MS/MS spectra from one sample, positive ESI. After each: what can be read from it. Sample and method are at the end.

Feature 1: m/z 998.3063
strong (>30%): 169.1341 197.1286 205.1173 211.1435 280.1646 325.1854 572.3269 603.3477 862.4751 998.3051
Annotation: Small ions: 169.1341 C9H17N2O+. Eluted at 4.5 min.

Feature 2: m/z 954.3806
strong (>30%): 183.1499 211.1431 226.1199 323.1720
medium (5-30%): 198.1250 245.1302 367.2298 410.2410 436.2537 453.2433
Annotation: No confident match or formula. Eluted at 4.9 min.

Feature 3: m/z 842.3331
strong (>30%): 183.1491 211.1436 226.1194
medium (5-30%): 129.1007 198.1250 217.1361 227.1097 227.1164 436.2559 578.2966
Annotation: No annotation. Eluted at 4.9 min.

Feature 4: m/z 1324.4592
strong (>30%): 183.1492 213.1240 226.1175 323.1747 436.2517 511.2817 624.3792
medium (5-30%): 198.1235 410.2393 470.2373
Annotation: Unknown. Eluted at 5.0 min.

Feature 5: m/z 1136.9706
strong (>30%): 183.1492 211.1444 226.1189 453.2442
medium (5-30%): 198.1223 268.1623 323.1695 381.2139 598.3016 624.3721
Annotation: Not annotated. Eluted at 5.2 min.

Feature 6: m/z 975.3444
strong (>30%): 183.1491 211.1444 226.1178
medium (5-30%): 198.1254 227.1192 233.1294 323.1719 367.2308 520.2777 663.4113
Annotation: Unassigned. Eluted at 5.3 min.

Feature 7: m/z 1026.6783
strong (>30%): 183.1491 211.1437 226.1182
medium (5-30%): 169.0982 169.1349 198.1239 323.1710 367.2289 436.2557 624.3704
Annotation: Unassigned. Eluted at 5.3 min.

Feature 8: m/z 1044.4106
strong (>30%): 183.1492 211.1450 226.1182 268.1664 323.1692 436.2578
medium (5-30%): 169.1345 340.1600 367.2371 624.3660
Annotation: Small ions: 169.1345 C9H17N2O+. Eluted at 5.3 min.

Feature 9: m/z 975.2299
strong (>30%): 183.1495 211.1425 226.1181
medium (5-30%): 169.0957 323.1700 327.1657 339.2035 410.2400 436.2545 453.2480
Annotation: Not annotated. Eluted at 5.4 min.

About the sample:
Organism: Homo sapiens
Mass spectrometer: maXis
Run details: extract: methanol-water (4:1); method: positive ESI, C18 RP-UPLC, maXis Impact, 10 uL injection; clinical group: healthy; material: breast milk
Tags: breast milk, GNPS, SEED CMI
